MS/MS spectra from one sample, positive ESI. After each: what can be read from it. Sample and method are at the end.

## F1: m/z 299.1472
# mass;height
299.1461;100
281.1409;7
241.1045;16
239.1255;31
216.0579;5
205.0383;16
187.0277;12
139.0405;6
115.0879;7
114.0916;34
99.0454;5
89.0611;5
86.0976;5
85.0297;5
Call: Precursor loses C2H4O2 to 239.1255. Small ions: 114.0916 C6H12NO+. Retention 1.1 min.

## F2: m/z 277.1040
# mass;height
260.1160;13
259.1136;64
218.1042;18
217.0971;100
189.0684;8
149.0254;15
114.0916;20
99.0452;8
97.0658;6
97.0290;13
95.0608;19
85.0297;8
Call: Small ions: 114.0916 C6H12NO+, 97.0290 C5H5O2+, 95.0608 C5H7N2+. Retention 1.1 min.

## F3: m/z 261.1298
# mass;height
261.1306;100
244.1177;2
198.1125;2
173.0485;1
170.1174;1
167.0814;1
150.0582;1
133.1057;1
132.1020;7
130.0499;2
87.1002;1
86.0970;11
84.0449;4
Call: Not annotated. Retention 1.1 min.

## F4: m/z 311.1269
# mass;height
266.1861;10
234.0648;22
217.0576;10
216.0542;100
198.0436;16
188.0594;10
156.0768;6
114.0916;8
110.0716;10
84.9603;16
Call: Small ions: 156.0768 C6H10N3O2+, 114.0916 C6H12NO+, 110.0716 C5H8N3+. Ranked ion formulas (unconfirmed): C14H20ClN4O2+, score 0.11. Retention 1.1 min.

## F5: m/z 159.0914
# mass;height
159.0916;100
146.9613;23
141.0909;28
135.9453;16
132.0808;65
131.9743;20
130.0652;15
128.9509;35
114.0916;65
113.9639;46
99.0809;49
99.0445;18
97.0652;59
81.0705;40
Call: Tentative composition C10H11N2+. A better scan would help confirm this. Much of the strong signal is not assigned to this ion. Retention 1.1 min.

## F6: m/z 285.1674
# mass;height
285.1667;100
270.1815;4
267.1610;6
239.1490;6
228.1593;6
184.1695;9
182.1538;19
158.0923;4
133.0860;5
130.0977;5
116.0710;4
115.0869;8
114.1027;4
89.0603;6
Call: Small ions: 158.0923 C6H12N3O2+, 133.0860 C6H13O3+, 130.0977 C5H12N3O+, 115.0869 C5H11N2O+, 114.1027 C5H12N3+, 89.0603 C4H9O2+. Commonly read as 133.0860 (polyethylene glycol unit), 89.0603 (polyethylene glycol unit), though other structures fit. Retention 1.1 min.

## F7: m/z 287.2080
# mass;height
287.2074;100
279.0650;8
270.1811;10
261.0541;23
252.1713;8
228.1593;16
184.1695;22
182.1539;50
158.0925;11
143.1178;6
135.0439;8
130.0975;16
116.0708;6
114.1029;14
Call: Precursor loses NH3 to 270.1811, H2O + NH3 to 252.1713. Small ions: 158.0925 C6H12N3O2+, 143.1178 C7H15N2O+, 130.0975 C5H12N3O+, 116.0708 C5H10NO2+, 114.1029 C5H12N3+. Retention 1.1 min.

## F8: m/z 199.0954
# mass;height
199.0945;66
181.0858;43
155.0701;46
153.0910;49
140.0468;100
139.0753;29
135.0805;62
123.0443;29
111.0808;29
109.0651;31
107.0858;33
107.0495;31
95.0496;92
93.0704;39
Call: Precursor loses H2O to 181.0858, CH2O2 to 153.0910, C2H4O2 to 139.0753, CH2O2 + H2O to 135.0805. Small ions: 155.0701 C8H11O3+, 135.0805 C9H11O+, 123.0443 C7H7O2+, 111.0808 C7H11O+, 109.0651 C7H9O+, 107.0858 C8H11+, 107.0495 C7H7O+, 95.0496 C6H7O+, 93.0704 C7H9+. Retention 1.2 min.

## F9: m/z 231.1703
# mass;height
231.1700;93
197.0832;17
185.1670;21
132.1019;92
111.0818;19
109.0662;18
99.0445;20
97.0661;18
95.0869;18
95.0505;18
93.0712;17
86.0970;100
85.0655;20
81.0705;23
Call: C11H23N2O3+; most likely C11H22N2O3 as [M+H]+. No structure assigned. Retention 1.2 min.

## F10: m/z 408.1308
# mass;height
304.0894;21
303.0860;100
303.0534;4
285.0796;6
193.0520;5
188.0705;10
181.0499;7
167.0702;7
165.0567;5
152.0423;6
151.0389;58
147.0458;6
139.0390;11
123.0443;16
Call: Small ions: 139.0390 C7H7O3+, 123.0443 C7H7O2+. Retention 1.2 min.

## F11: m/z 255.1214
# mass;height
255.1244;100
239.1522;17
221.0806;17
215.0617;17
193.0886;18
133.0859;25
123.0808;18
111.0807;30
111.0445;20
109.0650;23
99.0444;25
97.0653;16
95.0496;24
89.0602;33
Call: Small ions: 133.0859 C6H13O3+, 123.0808 C8H11O+, 111.0807 C7H11O+, 111.0445 C6H7O2+, 109.0650 C7H9O+, 99.0444 C5H7O2+, 97.0653 C6H9O+, 95.0496 C6H7O+, 89.0602 C4H9O2+. Commonly read as 133.0859 (polyethylene glycol unit), 89.0602 (polyethylene glycol unit), though other structures fit. Retention 1.2 min.

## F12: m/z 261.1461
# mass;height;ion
244.1176;18;C11H18NO5+ (loss of NH3)
215.0589;5;
198.1125;18;C10H16NO3+ (loss of CH5NO2)
142.0500;4;C6H8NO3+ (loss of C5H13NO2)
133.1056;6;
132.1020;80;C6H14NO2+ (loss of C5H7NO3)
130.0500;17;C5H8NO3+ (loss of C6H13NO2)
87.1003;7;
86.0970;100;C5H12N+ (loss of C6H9NO5)
84.0450;37;C4H6NO+ (loss of C7H15NO4)
Call: Tentatively gamma-Glutamylleucine, CC(C)CC(NC(=O)CCC(N)C(=O)O)C(=O)O or a related isomer (C11H20N2O5, [M+H]+). Retention 1.2 min.
Candidates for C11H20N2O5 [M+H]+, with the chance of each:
gamma-Glutamylleucine, CC(C)CC(NC(=O)CCC(N)C(=O)O)C(=O)O: 38%
gamma-Glu-Ile, CCC(C)C(NC(=O)CCC(N)C(=O)O)C(=O)O: 11%
2-[[(4S)-4-amino-4-carboxybutanoyl]amino]hexanoic acid, CCCCC(NC(=O)CCC(N)C(=O)O)C(=O)O: 3%
not listed: 48%

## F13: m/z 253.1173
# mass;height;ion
237.1151;4;
236.1111;14;
235.1077;100;C12H15N2O3+ (loss of H2O)
231.0340;4;
193.0837;16;
159.0556;7;C9H7N2O+ (loss of C3H10O3)
123.0818;4;
121.0398;21;C6H5N2O+ (loss of C6H12O3)
109.0663;4;
99.0454;5;
97.0653;8;C6H9O+ (loss of C6H8N2O3)
95.0497;7;C6H7O+ (loss of C6H10N2O3)
81.0711;5;
Call: Tentative composition C12H17N2O4+. A better scan would help confirm this. Retention 1.2 min.

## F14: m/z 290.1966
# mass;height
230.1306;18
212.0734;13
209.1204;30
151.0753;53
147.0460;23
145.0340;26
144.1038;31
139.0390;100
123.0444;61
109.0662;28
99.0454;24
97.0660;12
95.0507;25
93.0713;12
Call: No confident match or formula. Retention 1.2 min.

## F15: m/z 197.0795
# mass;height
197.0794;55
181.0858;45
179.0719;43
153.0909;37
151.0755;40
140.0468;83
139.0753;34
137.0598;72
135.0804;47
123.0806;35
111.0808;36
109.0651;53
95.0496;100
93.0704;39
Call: Precursor loses CO2 to 153.0909. Small ions: 135.0804 C9H11O+, 123.0806 C8H11O+, 111.0808 C7H11O+, 109.0651 C7H9O+, 95.0496 C6H7O+, 93.0704 C7H9+. Retention 1.3 min.

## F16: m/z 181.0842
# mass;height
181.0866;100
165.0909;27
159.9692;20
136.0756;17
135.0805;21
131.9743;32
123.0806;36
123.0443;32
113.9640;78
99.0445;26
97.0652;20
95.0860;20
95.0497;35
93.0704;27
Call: Small ions: 136.0756 C8H10NO+, 135.0805 C9H11O+, 123.0806 C8H11O+, 123.0443 C7H7O2+, 99.0445 C5H7O2+, 97.0652 C6H9O+, 95.0860 C7H11+. Commonly read as 136.0756 (tyrosine immonium), though other structures fit. Retention 1.3 min.

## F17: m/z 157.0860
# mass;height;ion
157.0858;33;C8H13O3+ precursor
146.9613;20;
141.0910;19;
139.0754;25;C8H11O2+ (loss of H2O)
135.9455;17;
128.9509;35;
125.0027;37;
123.0807;13;
111.0808;39;C7H11O+ (loss of CH2O2)
106.9923;17;
97.0652;100;C6H9O+ (loss of C2H4O2)
95.0860;27;C7H11+ (loss of CH2O3)
93.0703;33;C7H9+ (loss of CH2O2 + H2O)
81.0705;13;C6H9+ (loss of C2H4O3)
Call: C8H13O3+; most likely C8H12O3 as [M+H]+. No structure assigned. Retention 1.3 min.

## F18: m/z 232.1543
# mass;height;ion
197.0811;22;
190.1341;38;
188.1287;61;C9H18NO3+ (loss of C2H4O)
155.0701;17;C8H11O3+ (loss of C3H11NO)
142.1227;100;C8H16NO+ (loss of C3H6O3)
139.1135;13;
117.0561;12;
113.0598;21;C6H9O2+ (loss of C5H13NO2)
111.0806;27;C7H11O+ (loss of C4H11NO3)
109.0651;14;C7H9O+ (loss of C4H13NO3)
99.0445;14;C5H7O2+ (loss of C6H15NO2)
95.0618;16;
95.0498;24;C6H7O+ (loss of C5H15NO3)
81.0712;13;
Call: Tentative composition C11H22NO4+. Retention 1.3 min.

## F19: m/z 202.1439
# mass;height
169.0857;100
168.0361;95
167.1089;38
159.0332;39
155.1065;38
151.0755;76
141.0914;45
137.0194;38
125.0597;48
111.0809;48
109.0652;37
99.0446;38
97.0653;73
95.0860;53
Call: C10H20NO3+; most likely C10H16O3 as [M+NH4]+. No structure assigned. Retention 1.3 min.

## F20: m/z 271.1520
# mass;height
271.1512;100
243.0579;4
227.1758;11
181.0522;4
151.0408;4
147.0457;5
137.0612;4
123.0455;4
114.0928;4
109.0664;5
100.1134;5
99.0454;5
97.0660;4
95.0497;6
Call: Not annotated. Retention 1.3 min.

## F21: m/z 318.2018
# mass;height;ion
301.1996;23;
300.1917;100;C14H26N3O4+ (loss of H2O)
259.1149;27;
200.1030;53;C8H14N3O3+ (loss of C6H14O2)
185.1288;27;C9H17N2O2+ (loss of C5H11NO3)
159.0765;82;C6H11N2O3+ (loss of C8H17NO2)
142.1227;68;C8H16NO+ (loss of C6H12N2O4)
125.0972;15;C8H13O+ (loss of C6H15N3O4)
116.0709;32;C5H10NO2+
115.0881;17;
113.0726;22;
99.0455;15;
95.0503;14;
85.0407;14;C3H5N2O+
Call: Tentative composition C14H28N3O5+. The call may need more than this one scan. Retention 1.3 min.

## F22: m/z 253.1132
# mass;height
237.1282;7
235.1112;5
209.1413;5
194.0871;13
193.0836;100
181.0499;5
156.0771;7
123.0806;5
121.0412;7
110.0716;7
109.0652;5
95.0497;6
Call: Small ions: 110.0716 C5H8N3+. Retention 1.3 min.

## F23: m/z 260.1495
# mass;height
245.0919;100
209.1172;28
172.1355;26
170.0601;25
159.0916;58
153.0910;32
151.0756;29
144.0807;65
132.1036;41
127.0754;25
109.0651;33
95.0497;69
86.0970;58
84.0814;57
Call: Tentative composition C12H22NO5+. Retention 1.3 min.

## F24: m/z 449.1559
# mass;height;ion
304.0891;9;
303.0862;44;C16H15O6+ (loss of C5H10N2O3)
151.0389;26;C8H7O3+
148.0800;6;
147.0764;100;C5H11N2O3+
147.0448;4;C9H7O2+
139.0393;5;C7H7O3+
131.0539;4;
130.0500;71;C5H8NO3+
123.0441;8;C7H7O2+
101.0715;4;C4H9N2O+
84.0449;15;C4H6NO+
Call: C21H25N2O9+; most likely C21H24N2O9 as [M+H]+. No structure assigned. Retention 1.4 min.
Candidates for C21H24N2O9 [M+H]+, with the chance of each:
NC(=O)CCC(NCc1c(O)cc(O)c2c1OC(c1ccc(O)c(O)c1)C(O)C2)C(=O)O (in silico): 15%
not listed: 85%

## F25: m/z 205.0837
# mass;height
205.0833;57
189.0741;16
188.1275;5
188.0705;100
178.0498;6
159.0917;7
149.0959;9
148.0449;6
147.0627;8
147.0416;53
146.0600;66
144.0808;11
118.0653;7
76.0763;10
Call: Tentative composition C10H14NaO3+. Much of the strong signal is not assigned to this ion. Retention 1.4 min.

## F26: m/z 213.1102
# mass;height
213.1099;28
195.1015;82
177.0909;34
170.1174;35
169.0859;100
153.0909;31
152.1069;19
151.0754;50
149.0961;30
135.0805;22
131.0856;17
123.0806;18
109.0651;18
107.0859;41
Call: Tentative composition C9H18NaO4+. The call may need more than this one scan. Retention 1.4 min.

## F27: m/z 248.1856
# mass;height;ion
195.1014;35;
185.1176;33;C10H17O3+ (loss of C2H9NO)
168.1120;12;
167.1066;100;C10H15O2+ (loss of C2H11NO2)
153.0928;17;
149.0966;22;C10H13O+ (loss of C2H13NO3)
135.0820;11;
125.0964;18;C8H13O+ (loss of C4H13NO3)
121.1014;16;C9H13+ (loss of C3H13NO4)
109.0663;16;
107.0859;17;C8H11+ (loss of C4H15NO4)
99.0445;59;C5H7O2+ (loss of C7H19NO2)
95.0869;12;
85.0654;59;C5H9O+ (loss of C7H17NO3)
Call: C12H26NO4+; most likely C12H22O4 as [M+NH4]+. No structure assigned. Retention 1.4 min.

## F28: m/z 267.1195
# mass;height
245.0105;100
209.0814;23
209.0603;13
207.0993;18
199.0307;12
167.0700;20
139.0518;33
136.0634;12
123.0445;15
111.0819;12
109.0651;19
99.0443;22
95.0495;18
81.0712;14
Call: Precursor loses C2H4O2 to 207.0993. Small ions: 109.0651 C7H9O+, 99.0443 C5H7O2+, 95.0495 C6H7O+. Retention 1.4 min.

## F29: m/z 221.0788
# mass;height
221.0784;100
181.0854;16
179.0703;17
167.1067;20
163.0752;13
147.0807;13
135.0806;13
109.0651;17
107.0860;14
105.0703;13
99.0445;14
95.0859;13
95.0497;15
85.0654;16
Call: C10H14NaO4+; most likely C10H14O4 as [M+Na]+. No structure assigned. Retention 1.4 min.

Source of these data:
Organism or sample type: Homo sapiens
Instrument: Q Exactive
Preparation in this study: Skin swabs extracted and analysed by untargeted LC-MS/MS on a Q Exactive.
Material: skin swab
Data set: MS Person Group 2
